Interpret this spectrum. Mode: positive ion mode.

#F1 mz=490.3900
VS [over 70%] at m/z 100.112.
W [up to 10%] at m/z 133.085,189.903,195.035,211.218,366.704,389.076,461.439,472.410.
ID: Tentative composition C30H52NO4+. This scan alone may not settle the call. Elutes at 4975 s.
Peaks:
  100.112 C6H14N+

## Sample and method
Source: Mus musculus
Instrument: LTQ Orbitrap Velos
Study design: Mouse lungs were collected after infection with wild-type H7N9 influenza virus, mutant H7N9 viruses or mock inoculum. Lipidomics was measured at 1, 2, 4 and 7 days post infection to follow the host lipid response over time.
Time: 7 days
Material: lung
Method: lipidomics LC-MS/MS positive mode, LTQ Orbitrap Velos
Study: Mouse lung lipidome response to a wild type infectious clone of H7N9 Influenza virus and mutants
